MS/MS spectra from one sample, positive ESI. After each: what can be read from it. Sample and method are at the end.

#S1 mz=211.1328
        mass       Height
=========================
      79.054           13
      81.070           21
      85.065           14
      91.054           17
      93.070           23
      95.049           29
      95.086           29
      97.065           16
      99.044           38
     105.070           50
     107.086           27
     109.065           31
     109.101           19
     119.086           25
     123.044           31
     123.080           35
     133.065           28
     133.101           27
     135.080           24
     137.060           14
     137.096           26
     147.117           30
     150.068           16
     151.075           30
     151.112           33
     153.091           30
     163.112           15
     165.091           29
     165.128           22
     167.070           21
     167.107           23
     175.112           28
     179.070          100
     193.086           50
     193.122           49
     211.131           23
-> C12H19O3+; most likely C12H18O3 as [M+H]+. No structure assigned. Confidence 0.87. RT 190 s.
Peak formulas, by exact mass: m/z 211.131 C12H19O3+ precursor; m/z 193.122 C12H17O2+ (H2O lost); m/z 175.112 C12H15O+ (2 H2O lost); m/z 167.107 C10H15O2+ (C2H4O lost); m/z 167.070 C9H11O3+ (C3H8 lost); m/z 165.128 C11H17O+ (CH2O2 lost); m/z 165.091 C10H13O2+ (C2H6O lost); m/z 163.112 C11H15O+ (CH4O2 lost); m/z 153.091 C9H13O2+ (C3H6O lost); m/z 151.112 C10H15O+ (C2H4O2 lost); m/z 151.075 C9H11O2+ (C3H8O lost); m/z 150.068 C9H10O2+•; m/z 147.117 C11H15+ (CH2O2 + H2O lost); m/z 137.096 C9H13O+ (C3H6O2 lost); m/z 137.060 C8H9O2+ (C4H10O lost); m/z 133.065 C9H9O+ (C3H10O2 lost); m/z 123.044 C7H7O2+ (C5H12O lost); m/z 119.086 C9H11+ (C3H8O3 lost); m/z 109.101 C8H13+; m/z 109.065 C7H9O+; m/z 107.086 C8H11+; m/z 105.070 C8H9+; m/z 99.044 C5H7O2+; m/z 97.065 C6H9O+; m/z 95.086 C7H11+; m/z 95.049 C6H7O+; m/z 93.070 C7H9+; m/z 91.054 C7H7+; m/z 85.065 C5H9O+; m/z 81.070 C6H9+; m/z 79.054 C6H7+

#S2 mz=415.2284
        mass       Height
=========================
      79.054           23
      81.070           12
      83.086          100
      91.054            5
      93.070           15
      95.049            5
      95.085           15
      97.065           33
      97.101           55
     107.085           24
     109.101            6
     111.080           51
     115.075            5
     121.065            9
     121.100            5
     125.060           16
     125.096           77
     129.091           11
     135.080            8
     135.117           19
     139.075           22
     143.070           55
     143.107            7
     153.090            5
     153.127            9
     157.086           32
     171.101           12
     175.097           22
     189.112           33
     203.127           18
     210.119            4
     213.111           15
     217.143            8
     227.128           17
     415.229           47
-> Small ions: 157.086 C8H13O3+, 153.127 C10H17O+, 143.107 C8H15O2+, 143.070 C7H11O3+, 135.117 C10H15+, 129.091 C7H13O2+, 125.060 C7H9O2+, 121.065 C8H9O+, 111.080 C7H11O+, 109.101 C8H13+, 107.085 C8H11+, 97.101 C7H13+, 97.065 C6H9O+, 95.085 C7H11+, 93.070 C7H9+, 91.054 C7H7+, 83.086 C6H11+, 81.070 C6H9+, 79.054 C6H7+. Tentative formulas, best first: C16H35N2O10+ (score 0.08, explains 100%). RT 280 s.

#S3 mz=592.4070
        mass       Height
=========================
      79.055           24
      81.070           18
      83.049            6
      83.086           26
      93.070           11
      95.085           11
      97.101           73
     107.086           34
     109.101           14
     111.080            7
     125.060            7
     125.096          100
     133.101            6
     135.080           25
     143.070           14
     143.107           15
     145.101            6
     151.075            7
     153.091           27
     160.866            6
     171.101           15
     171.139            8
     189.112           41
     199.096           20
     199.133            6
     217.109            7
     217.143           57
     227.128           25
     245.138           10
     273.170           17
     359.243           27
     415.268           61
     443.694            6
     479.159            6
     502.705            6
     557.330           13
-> Small ions: 171.139 C10H19O2+, 171.101 C9H15O3+, 153.091 C9H13O2+, 145.101 C11H13+, 143.107 C8H15O2+, 143.070 C7H11O3+, 125.060 C7H9O2+, 109.101 C8H13+, 107.086 C8H11+, 97.101 C7H13+, 95.085 C7H11+, 93.070 C7H9+, 83.086 C6H11+, 83.049 C5H7O+, 81.070 C6H9+, 79.055 C6H7+. Tentative formulas, best first: C30H58NO10+ (score 0.20, explains 97%). RT 353 s.

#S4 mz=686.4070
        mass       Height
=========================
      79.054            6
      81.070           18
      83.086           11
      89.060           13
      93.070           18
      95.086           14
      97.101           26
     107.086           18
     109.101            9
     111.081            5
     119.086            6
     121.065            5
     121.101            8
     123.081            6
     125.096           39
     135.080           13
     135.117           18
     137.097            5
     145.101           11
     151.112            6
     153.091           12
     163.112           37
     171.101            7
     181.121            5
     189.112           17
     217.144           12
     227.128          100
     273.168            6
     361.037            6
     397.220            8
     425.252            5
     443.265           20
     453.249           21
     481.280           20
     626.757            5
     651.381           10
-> Small ions: 163.112 C11H15O+, 151.112 C10H15O+, 145.101 C11H13+, 135.117 C10H15+, 119.086 C9H11+, 109.101 C8H13+, 107.086 C8H11+, 97.101 C7H13+, 95.086 C7H11+, 93.070 C7H9+, 89.060 C4H9O2+, 83.086 C6H11+, 81.070 C6H9+, 79.054 C6H7+. RT 382 s.

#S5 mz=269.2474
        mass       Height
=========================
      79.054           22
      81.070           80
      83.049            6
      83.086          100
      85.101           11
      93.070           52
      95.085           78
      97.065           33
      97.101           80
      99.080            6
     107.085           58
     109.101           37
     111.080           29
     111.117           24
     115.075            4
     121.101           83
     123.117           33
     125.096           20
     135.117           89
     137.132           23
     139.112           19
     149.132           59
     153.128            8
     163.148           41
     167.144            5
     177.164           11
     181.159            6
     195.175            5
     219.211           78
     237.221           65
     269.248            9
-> The ion is C17H33O2+. Class: Fatty Acyls. Confidence 1.00. RT 418 s.
Peak formulas, by exact mass: m/z 269.248 C17H33O2+ precursor; m/z 237.221 C16H29O+ (CH4O lost); m/z 219.211 C16H27+ (CH6O2 lost); m/z 195.175 C13H23O+ (C4H10O lost); m/z 181.159 C12H21O+ (C5H12O lost); m/z 167.144 C11H19O+; m/z 153.128 C10H17O+; m/z 139.112 C9H15O+; m/z 137.132 C10H17+; m/z 135.117 C10H15+; m/z 123.117 C9H15+; m/z 115.075 C6H11O2+; m/z 111.117 C8H15+; m/z 111.080 C7H11O+; m/z 109.101 C8H13+; m/z 107.085 C8H11+; m/z 99.080 C6H11O+; m/z 97.101 C7H13+; m/z 97.065 C6H9O+; m/z 95.085 C7H11+; m/z 93.070 C7H9+; m/z 85.101 C6H13+; m/z 83.086 C6H11+; m/z 83.049 C5H7O+; m/z 81.070 C6H9+; m/z 79.054 C6H7+

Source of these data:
Source given for the study: Homo sapiens
Instrument: Q Exactive
Preparation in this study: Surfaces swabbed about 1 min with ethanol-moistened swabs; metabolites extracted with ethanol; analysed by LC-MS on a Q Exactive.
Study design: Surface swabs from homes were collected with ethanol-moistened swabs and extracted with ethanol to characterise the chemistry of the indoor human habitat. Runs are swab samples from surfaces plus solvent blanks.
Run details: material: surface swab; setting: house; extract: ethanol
Data set: Homechem LCMS data
